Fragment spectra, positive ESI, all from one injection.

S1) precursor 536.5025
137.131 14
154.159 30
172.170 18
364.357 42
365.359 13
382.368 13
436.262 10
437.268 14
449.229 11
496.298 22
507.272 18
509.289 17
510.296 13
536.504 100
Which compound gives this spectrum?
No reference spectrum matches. No formula scored well. Low-mass fragments fit 154.159 C10H20N+. Retention time: 10.5 min.

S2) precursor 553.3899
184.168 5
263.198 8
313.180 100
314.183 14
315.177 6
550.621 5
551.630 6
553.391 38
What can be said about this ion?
Likely formula C30H58O5S ([M+Na]+, ion C30H58NaO5S+). Retention time: 12.5 min.
Chance of each structure for C30H58O5S [M+Na]+: Didodecyl 3,3'-sulphinylbispropionate, CCCCCCCCCCCCOC(=O)CC[S+]([O-])CCC(=O)OCCCCCCCCCCCC: 0.37; not listed: 0.63

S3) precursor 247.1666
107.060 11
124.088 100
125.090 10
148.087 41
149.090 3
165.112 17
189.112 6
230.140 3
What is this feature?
Ion formula probably C12H19N6+. Retention time: 14.3 min.
Assigned peaks: m/z 107.060 C6H7N2+; m/z 124.088 C6H10N3+; m/z 148.087 C8H10N3+; m/z 165.112 C8H13N4+; m/z 189.112 C10H13N4+

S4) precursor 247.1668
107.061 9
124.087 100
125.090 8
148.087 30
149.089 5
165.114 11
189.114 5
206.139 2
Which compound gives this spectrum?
Ion formula probably C12H19N6+. Retention time: 14.3 min.
Assigned peaks: m/z 107.061 C6H7N2+; m/z 124.087 C6H10N3+; m/z 148.087 C8H10N3+; m/z 165.114 C8H13N4+; m/z 189.114 C10H13N4+

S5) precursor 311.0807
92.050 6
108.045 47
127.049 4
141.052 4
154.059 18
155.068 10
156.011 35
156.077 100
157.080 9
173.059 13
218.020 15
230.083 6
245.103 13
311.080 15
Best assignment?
Likely Sulfadimethoxine, COc1cc(NS(=O)(=O)c2ccc(N)cc2)nc(OC)n1 (C12H14N4O4S, [M+H]+). Retention time: 5.2 min.
Assigned peaks: m/z 92.050 C6H6N+ from *c1ccc(N)cc1; m/z 108.045 C6H6NO+; m/z 127.049 C5H7N2O2+; m/z 154.059 C6H8N3O2+ from *Nc1cc(OC)nc(OC)n1; m/z 156.011 C6H6NO2S+ from *S(=O)(=O)c1ccc(N)cc1; m/z 156.077 C6H10N3O2+ from *Nc1cc(OC)nc(OC)n1; m/z 245.103 C12H13N4O2+; m/z 311.080 precursor
Chance of each structure for C12H14N4O4S [M+H]+: Sulfadimethoxine, COc1cc(NS(=O)(=O)c2ccc(N)cc2)nc(OC)n1: 0.78; sulphamoprine, COc1cc(OC)nc(NS(=O)(=O)c2ccc(N)cc2)n1: 0.09; Sulfadoxine, COc1ncnc(NS(=O)(=O)c2ccc(N)cc2)c1OC: 0.05; not listed: 0.08

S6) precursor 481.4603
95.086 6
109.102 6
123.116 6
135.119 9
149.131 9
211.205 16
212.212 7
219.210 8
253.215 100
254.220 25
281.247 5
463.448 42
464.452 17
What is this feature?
Likely formula C31H60O3 ([M+H]+, ion C31H61O3+). Likely class: Fatty Acyls. Retention time: 12.4 min.
Assigned peaks: m/z 95.086 C7H11+; m/z 109.102 C8H13+; m/z 123.116 C9H15+; m/z 135.119 C10H15+; m/z 149.131 C11H17+; m/z 211.205 C14H27O+; m/z 219.210 C16H27+; m/z 253.215 C16H29O2+; m/z 281.247 C18H33O2+; m/z 463.448 C31H59O2+
Chance of each structure for C31H60O3 [M+H]+: 25-hydroxyhentriacontane-14,16-dione, CCCCCCCCCCCCCC(=O)CC(=O)CCCCCCCCC(O)CCCCCC: 0.08; CCCCCCCCCCCCCC(=O)CC(=O)CCCCCCCCCCCC(O)CCC (in silico): 0.03; not listed: 0.89

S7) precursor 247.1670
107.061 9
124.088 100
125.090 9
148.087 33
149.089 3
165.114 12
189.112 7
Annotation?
Ion formula probably C12H19N6+. Retention time: 14.2 min.
Assigned peaks: m/z 107.061 C6H7N2+; m/z 124.088 C6H10N3+; m/z 148.087 C8H10N3+; m/z 165.114 C8H13N4+; m/z 189.112 C10H13N4+

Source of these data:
Source given for the study: Homo sapiens
Instrument: maXis
Preparation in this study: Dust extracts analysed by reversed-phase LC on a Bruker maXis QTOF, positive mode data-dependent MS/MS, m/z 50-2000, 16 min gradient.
Title: Mattress Dust
